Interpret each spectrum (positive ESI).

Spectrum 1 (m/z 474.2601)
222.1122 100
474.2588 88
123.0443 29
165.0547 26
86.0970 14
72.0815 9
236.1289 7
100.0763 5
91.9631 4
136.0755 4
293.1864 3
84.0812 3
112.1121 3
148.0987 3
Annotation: Likely Di-dihydrocaffeoyl spermidine, O=C(CCc1ccc(O)c(O)c1)NCCCCNCCCNC(=O)CCc1ccc(O)c(O)c1 (C25H35N3O6, [M+H]+). Class: Phenols. Confidence 0.81. Retention 1.3 min.
Candidates for C25H35N3O6 [M+H]+, with the chance of each: Di-dihydrocaffeoyl spermidine, O=C(CCc1ccc(O)c(O)c1)NCCCCNCCCNC(=O)CCc1ccc(O)c(O)c1, p=0.81 | NCCCCN(CCCNC(=O)CCc1ccc(O)c(O)c1)C(=O)CCc1ccc(O)c(O)c1, p=0.06 | NCCCNCCCCN(C(=O)CCc1ccc(O)c(O)c1)C(=O)CCc1ccc(O)c(O)c1, p=0.03 | NCCCN(CCCCNC(=O)CCc1ccc(O)c(O)c1)C(=O)CCc1ccc(O)c(O)c1, p=0.03 | not listed, p=0.07
Assigned peaks: 72.0815 C4H10N+ | 86.0970 C5H12N+ | 100.0763 C5H10NO+ | 123.0443 C7H7O2+ | 165.0547 C9H9O3+ | 222.1122 C12H16NO3+ | 236.1289 C13H18NO3+ | 474.2588 C25H36N3O6+ (precursor)

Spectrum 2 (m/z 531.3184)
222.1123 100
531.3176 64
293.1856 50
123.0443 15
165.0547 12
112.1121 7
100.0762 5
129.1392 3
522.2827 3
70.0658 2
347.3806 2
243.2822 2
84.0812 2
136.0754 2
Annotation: Likely Kukoamine A, O=C(CCc1ccc(O)c(O)c1)NCCCNCCCCNCCCNC(=O)CCc1ccc(O)c(O)c1 (C28H42N4O6, [M+H]+). Class: Phenols. Confidence 0.82. Retention 1.3 min.
Candidates for C28H42N4O6 [M+H]+, with the chance of each: Kukoamine A, O=C(CCc1ccc(O)c(O)c1)NCCCNCCCCNCCCNC(=O)CCc1ccc(O)c(O)c1, p=0.82 | Kukoamine B, NCCCN(CCCCNCCCNC(=O)CCc1ccc(O)c(O)c1)C(=O)CCc1ccc(O)c(O)c1, p=0.14 | not listed, p=0.04
Assigned peaks: 100.0762 C5H10NO+ | 112.1121 C7H14N+ | 123.0443 C7H7O2+ | 165.0547 C9H9O3+ | 222.1123 C12H16NO3+ | 293.1856 C16H25N2O3+ | 531.3176 C28H43N4O6+ (precursor)

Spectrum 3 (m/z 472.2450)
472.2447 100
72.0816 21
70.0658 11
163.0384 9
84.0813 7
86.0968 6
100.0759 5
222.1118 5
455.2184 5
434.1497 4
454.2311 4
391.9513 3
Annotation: Likely formula C25H33N3O6 ([M+H]+, ion C25H34N3O6+). Confidence 0.89. Retention 1.3 min.
Assigned peaks: 70.0658 C4H8N+ | 72.0816 C4H10N+ | 84.0813 C5H10N+ | 86.0968 C5H12N+ | 100.0759 C5H10NO+ | 163.0384 C9H7O3+ | 455.2184 C25H31N2O6+ (NH3 lost) | 472.2447 C25H34N3O6+ (precursor)

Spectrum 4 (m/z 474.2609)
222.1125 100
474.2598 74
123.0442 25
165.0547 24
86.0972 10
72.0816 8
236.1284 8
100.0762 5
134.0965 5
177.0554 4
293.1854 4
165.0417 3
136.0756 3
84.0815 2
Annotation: Likely Di-dihydrocaffeoyl spermidine, O=C(CCc1ccc(O)c(O)c1)NCCCCNCCCNC(=O)CCc1ccc(O)c(O)c1 (C25H35N3O6, [M+H]+). Class: Phenols. Confidence 0.81. Retention 1.4 min.
Candidates for C25H35N3O6 [M+H]+, with the chance of each: Di-dihydrocaffeoyl spermidine, O=C(CCc1ccc(O)c(O)c1)NCCCCNCCCNC(=O)CCc1ccc(O)c(O)c1, p=0.81 | NCCCCN(CCCNC(=O)CCc1ccc(O)c(O)c1)C(=O)CCc1ccc(O)c(O)c1, p=0.06 | NCCCNCCCCN(C(=O)CCc1ccc(O)c(O)c1)C(=O)CCc1ccc(O)c(O)c1, p=0.03 | NCCCN(CCCCNC(=O)CCc1ccc(O)c(O)c1)C(=O)CCc1ccc(O)c(O)c1, p=0.03 | not listed, p=0.07
Assigned peaks: 72.0816 C4H10N+ | 86.0972 C5H12N+ | 100.0762 C5H10NO+ | 123.0442 C7H7O2+ | 134.0965 C9H12N+ | 165.0547 C9H9O3+ | 222.1125 C12H16NO3+ | 236.1284 C13H18NO3+ | 474.2598 C25H36N3O6+ (precursor)

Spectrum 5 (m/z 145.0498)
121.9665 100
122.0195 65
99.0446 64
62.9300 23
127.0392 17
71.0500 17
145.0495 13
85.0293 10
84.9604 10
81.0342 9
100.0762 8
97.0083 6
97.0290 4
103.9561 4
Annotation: Ion formula C6H9O4+; adduct and structure open. Some main peaks are unassigned, so the spectrum may be mixed. Retention 1.5 min.

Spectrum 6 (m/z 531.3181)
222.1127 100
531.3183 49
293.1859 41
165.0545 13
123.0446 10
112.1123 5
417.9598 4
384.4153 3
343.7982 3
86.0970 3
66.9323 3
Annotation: Likely Kukoamine A, O=C(CCc1ccc(O)c(O)c1)NCCCNCCCCNCCCNC(=O)CCc1ccc(O)c(O)c1 (C28H42N4O6, [M+H]+). Class: Phenols. Confidence 0.82. Retention 1.6 min.
Candidates for C28H42N4O6 [M+H]+, with the chance of each: Kukoamine A, O=C(CCc1ccc(O)c(O)c1)NCCCNCCCCNCCCNC(=O)CCc1ccc(O)c(O)c1, p=0.82 | Kukoamine B, NCCCN(CCCCNCCCNC(=O)CCc1ccc(O)c(O)c1)C(=O)CCc1ccc(O)c(O)c1, p=0.14 | not listed, p=0.04
Assigned peaks: 112.1123 C7H14N+ | 123.0446 C7H7O2+ | 165.0545 C9H9O3+ | 222.1127 C12H16NO3+ | 293.1859 C16H25N2O3+ | 531.3183 C28H43N4O6+ (precursor)

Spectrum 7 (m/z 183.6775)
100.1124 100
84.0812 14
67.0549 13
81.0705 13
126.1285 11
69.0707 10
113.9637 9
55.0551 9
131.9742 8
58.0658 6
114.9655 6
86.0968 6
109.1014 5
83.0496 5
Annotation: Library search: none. Formula: undetermined. Retention 1.6 min.

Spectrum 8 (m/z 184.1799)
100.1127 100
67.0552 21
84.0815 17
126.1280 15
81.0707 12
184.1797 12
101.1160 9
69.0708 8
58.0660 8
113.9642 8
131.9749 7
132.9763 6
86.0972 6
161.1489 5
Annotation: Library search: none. Formula: undetermined. By mass alone: 126.1280 C8H16N+, 100.1127 C6H14N+, 86.0972 C5H12N+, 84.0815 C5H10N+. Commonly read as 84.0815 (lysine or pipecolate immonium), though other structures fit. Retention 1.7 min.

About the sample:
MS platform: Orbitrap
Sample metadata: run type: pooled QC
Accession: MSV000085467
